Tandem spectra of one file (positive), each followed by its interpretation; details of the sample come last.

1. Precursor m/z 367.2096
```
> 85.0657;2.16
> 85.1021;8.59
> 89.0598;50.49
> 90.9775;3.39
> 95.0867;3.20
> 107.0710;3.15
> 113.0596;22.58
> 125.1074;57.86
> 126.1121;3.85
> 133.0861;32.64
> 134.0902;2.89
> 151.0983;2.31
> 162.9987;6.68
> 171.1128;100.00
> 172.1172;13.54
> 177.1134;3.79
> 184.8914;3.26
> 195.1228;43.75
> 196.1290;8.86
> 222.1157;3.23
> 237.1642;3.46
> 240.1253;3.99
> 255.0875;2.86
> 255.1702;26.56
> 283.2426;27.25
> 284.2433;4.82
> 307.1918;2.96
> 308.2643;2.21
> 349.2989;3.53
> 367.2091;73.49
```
Formula: undetermined. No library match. tR 5.3 min.

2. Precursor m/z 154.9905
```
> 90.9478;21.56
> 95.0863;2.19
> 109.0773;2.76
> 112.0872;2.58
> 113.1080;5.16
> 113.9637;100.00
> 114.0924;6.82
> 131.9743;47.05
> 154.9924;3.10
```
Likely inorganic or metal-containing ion. Estimated probability 0.80. tR 5.2 min.

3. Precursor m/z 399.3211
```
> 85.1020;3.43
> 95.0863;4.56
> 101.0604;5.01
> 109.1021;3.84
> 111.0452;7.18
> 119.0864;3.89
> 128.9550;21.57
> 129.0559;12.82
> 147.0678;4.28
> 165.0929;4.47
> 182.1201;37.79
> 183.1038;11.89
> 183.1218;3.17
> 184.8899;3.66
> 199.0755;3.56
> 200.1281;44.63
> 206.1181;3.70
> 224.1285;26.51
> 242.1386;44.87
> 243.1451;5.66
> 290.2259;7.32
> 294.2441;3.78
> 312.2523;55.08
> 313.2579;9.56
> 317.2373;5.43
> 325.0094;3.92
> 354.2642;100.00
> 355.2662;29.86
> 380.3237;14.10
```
Tentative composition C22H43N2O4+. This ion alone may not settle the call. Estimated probability 0.50. tR 5.2 min.
Fragment ions: 95.0863 C7H11+; 101.0604 C5H9O2+; 183.1038 C13H13N+•; 200.1281 C10H18NO3+; 242.1386 C12H20NO4+; 312.2523 C18H34NO3+; 354.2642 C20H36NO4+

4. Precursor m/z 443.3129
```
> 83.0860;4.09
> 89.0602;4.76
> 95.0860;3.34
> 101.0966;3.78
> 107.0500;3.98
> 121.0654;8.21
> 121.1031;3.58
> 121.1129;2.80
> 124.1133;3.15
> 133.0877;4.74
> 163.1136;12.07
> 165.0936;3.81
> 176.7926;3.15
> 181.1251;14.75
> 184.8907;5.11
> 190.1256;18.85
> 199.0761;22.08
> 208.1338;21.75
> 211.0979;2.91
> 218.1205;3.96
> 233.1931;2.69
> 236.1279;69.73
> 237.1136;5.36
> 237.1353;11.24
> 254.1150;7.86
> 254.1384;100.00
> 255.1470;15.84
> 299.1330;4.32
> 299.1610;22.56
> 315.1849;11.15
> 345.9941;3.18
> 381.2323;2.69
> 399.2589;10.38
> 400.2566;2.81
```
Tentative formulas, best first: C23H43N2O6+ 0.09. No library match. tR 5.2 min.

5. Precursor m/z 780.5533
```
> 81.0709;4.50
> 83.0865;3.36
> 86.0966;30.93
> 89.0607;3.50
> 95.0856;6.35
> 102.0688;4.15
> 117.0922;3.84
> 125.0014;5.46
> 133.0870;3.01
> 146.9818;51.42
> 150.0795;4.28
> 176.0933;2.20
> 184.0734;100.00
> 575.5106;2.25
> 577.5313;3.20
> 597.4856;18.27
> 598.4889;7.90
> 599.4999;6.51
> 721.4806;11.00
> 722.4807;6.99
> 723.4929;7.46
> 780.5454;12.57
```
Tentative composition C42H80NNaO8P+. Class: Glycerophospholipids. Estimated probability 0.78. tR 5.4 min.
Fragment ions: 81.0709 C6H9+; 86.0966 C5H12N+; 95.0856 C7H11+; 146.9818 C2H5NaO4P+; 599.4999 C37H68NaO4+; 721.4806 C39H71NaO8P+; 723.4929 C39H73NaO8P+; 780.5454 C42H80NNaO8P+ (precursor)

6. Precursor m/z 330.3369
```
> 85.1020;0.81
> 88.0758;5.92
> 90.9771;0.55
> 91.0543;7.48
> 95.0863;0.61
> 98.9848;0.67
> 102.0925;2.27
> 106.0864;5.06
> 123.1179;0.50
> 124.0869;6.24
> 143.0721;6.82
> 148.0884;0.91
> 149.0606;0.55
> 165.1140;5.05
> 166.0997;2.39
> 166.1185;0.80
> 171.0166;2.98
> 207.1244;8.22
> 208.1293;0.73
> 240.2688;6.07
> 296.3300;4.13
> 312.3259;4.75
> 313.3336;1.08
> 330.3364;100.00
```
Composition C20H44NO2+; not identified further. This scan alone may not settle the call. tR 5.2 min.

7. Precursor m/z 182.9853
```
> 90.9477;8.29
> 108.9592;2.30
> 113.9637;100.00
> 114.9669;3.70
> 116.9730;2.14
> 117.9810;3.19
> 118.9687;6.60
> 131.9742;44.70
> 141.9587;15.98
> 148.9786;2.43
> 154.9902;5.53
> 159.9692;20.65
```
Likely inorganic or metal-containing ion. Estimated probability 0.80. tR 5.3 min.

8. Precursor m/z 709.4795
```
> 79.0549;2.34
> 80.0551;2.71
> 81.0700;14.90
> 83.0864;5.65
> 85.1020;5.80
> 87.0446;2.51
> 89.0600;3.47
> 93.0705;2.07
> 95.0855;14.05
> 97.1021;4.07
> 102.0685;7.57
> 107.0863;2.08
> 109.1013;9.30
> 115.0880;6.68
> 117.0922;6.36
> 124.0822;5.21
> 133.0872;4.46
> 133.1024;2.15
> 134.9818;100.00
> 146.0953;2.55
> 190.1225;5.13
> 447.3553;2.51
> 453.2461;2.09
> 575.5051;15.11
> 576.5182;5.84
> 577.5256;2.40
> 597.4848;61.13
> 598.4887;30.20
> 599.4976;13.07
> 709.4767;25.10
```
Tentatively CCCCCC=CCC=CCCCCCCCCCC(=O)OC(COC(=O)CCCCCCCCCCCCC)COP(=O)(O)OC or a related isomer (C38H71O8P, [M+Na]+). Class: Glycerophospholipids. Estimated probability 0.52. tR 5.2 min.
Fragment ions: 81.0700 C6H9+; 83.0864 C6H11+; 85.1020 C6H13+; 95.0855 C7H11+; 97.1021 C7H13+; 109.1013 C8H13+; 134.9818 CH5NaO4P+; 575.5051 C37H67O4+; 709.4767 C38H71NaO8P+ (precursor)
Chance of each structure for C38H71O8P [M+Na]+: 21% CCCCCC=CCC=CCCCCCCCC(=O)OC(COC(=O)CCCCCCCCCCCCCCC)COP(=O)(O)OC; 4% CCCC=CCC=CCCCCCCCC(=O)OC(COC(=O)CCCCCCCCCCCCCCCCC)COP(=O)(O)OC; 3% CCCCCC=CCC=CCCCCCCCCCC(=O)OC(COC(=O)CCCCCCCCCCCCC)COP(=O)(O)OC; 3% CCCCCCC=CCC=CCCCCCCCC(=O)OC(COC(=O)CCCCCCCCCCCCCC)COP(=O)(O)OC; 69% something else

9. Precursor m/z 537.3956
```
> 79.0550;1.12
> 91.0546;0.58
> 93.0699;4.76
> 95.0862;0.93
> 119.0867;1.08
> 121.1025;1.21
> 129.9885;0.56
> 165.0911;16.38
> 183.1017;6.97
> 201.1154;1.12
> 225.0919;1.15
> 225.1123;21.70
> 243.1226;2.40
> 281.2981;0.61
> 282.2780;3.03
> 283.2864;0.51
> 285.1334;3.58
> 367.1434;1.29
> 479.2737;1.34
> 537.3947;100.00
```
Tentative composition C30H58NaO4S+. This scan alone may not settle the call. tR 5.4 min.

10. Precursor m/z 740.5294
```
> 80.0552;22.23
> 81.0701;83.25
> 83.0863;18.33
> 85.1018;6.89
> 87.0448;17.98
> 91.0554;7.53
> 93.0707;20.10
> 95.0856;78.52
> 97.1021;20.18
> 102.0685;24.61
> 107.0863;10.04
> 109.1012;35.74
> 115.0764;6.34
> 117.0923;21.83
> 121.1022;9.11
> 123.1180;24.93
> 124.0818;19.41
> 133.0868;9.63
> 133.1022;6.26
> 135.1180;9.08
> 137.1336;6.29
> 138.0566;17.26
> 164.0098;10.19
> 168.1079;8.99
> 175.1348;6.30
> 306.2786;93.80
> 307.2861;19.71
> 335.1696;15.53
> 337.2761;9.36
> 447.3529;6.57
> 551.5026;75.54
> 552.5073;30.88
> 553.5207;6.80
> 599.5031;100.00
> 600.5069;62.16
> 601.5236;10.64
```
Tentative composition C37H70N7O8+. The call may need more than this one scan. Estimated probability 0.53. tR 5.2 min.
Fragment ions: 81.0701 C6H9+; 83.0863 C6H11+; 85.1018 C6H13+; 87.0448 C4H7O2+; 93.0707 C7H9+; 95.0856 C7H11+; 97.1021 C7H13+; 107.0863 C8H11+; 109.1012 C8H13+; 115.0764 C6H11O2+; 121.1022 C9H13+; 133.1022 C10H13+; 306.2786 C20H36NO+; 307.2861 C18H35N4+; 447.3529 C22H47N4O5+; 600.5069 C32H66N5O5+

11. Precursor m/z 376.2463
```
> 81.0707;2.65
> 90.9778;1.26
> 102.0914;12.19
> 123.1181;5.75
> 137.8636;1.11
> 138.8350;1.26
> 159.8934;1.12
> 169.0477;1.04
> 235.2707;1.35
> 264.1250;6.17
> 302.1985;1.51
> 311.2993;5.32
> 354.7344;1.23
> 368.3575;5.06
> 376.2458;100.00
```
Tentative composition C20H35NNaO4+. This ion alone may not settle the call. tR 5.2 min.

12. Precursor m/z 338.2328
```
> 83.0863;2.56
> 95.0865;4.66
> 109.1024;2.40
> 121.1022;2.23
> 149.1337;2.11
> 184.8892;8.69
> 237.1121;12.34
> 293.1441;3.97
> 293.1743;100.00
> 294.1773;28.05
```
Tentative composition C19H32NO4+. This ion alone may not settle the call. Estimated probability 0.73. tR 5.3 min.
Fragment ions: 95.0865 C7H11+; 237.1121 C13H17O4+; 293.1743 C17H25O4+

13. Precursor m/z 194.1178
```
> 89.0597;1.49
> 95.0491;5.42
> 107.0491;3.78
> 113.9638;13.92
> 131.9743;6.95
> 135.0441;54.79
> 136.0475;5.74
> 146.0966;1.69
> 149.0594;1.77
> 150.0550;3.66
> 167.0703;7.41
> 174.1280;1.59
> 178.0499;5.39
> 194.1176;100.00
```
Tentative composition C11H16NO2+. Estimated probability 0.79. tR 5.2 min.
Fragment ions: 95.0491 C6H7O+; 107.0491 C7H7O+; 135.0441 C8H7O2+; 150.0550 C8H8NO2+; 194.1176 C11H16NO2+ (precursor)

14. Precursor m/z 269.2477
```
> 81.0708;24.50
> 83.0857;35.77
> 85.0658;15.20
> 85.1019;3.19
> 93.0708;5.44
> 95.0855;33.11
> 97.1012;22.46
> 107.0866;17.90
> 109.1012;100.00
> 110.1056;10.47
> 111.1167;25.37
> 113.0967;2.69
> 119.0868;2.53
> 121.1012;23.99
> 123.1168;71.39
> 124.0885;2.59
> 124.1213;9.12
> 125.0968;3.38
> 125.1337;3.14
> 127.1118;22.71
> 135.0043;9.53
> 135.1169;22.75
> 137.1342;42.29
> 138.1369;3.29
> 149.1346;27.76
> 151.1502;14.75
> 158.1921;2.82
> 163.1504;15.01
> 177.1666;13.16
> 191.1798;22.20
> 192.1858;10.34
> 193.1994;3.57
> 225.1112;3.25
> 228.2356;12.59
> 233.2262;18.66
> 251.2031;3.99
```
C17H33O2+; most likely C17H32O2 as [M+H]+. No structure assigned. Estimated probability 0.84. tR 5.3 min.
Fragment ions: 81.0708 C6H9+; 83.0857 C6H11+; 85.0658 C5H9O+; 93.0708 C7H9+; 95.0855 C7H11+; 97.1012 C7H13+; 109.1012 C8H13+; 111.1167 C8H15+; 121.1012 C9H13+; 123.1168 C9H15+; 127.1118 C8H15O+; 135.1169 C10H15+; 191.1798 C14H23+; 233.2262 C17H29+
Chance of each structure for C17H32O2 [M+H]+: 16% CC(O)CC1C(C)(O)CCC2C(C)(C)CCCC21C; 84% something else

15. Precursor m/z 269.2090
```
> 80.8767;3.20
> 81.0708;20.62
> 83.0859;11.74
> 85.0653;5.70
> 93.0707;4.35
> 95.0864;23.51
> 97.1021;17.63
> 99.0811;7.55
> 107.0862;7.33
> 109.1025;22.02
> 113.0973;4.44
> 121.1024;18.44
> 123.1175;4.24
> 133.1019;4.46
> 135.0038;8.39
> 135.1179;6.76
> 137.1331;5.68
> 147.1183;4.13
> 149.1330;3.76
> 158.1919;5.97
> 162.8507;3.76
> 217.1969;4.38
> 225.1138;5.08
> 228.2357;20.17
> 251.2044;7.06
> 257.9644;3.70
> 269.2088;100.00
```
Formula: undetermined. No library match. tR 5.2 min.

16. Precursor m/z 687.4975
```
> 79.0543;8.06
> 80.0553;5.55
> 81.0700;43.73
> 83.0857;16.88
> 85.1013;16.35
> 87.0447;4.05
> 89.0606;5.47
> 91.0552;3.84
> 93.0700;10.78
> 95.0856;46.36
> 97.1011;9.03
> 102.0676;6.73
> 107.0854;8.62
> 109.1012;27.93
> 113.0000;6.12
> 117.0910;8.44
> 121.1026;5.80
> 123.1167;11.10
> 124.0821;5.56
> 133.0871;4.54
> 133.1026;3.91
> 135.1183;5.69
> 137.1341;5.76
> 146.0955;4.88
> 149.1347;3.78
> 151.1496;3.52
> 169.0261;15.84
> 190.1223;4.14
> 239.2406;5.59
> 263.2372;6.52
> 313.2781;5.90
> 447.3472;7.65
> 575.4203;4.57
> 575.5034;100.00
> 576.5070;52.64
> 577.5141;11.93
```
C38H72O8P+; most likely C38H71O8P as [M+H]+. No structure assigned. Class: Glycerophospholipids. Estimated probability 0.85. tR 5.3 min.
Fragment ions: 79.0543 C6H7+; 81.0700 C6H9+; 83.0857 C6H11+; 85.1013 C6H13+; 87.0447 C4H7O2+; 93.0700 C7H9+; 95.0856 C7H11+; 97.1011 C7H13+; 107.0854 C8H11+; 109.1012 C8H13+; 113.0000 CH6O4P+; 117.0910 C6H13O2+; 123.1167 C9H15+; 169.0261 C4H10O5P+; 263.2372 C18H31O+; 447.3472 C28H47O4+; 575.4203 C35H60O4P+; 575.5034 C37H67O4+
Chance of each structure for C38H71O8P [M+H]+: 21% CCCCCC=CCC=CCCCCCCCC(=O)OC(COC(=O)CCCCCCCCCCCCCCC)COP(=O)(O)OC; 5% CCCCCCCC=CCCCCCCCC(=O)OCC(COP(=O)(O)OC)OC(=O)CCCCCCCC=CCCCCCCC; 74% something else

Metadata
Source: Zea mays
Instrument: Q-Exactive
Study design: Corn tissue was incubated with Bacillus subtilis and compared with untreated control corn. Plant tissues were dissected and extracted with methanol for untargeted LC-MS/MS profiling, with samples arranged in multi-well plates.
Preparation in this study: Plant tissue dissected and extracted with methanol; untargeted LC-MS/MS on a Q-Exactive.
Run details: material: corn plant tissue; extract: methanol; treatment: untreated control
Dataset: Corn-Bacillus Interaction V
Tags: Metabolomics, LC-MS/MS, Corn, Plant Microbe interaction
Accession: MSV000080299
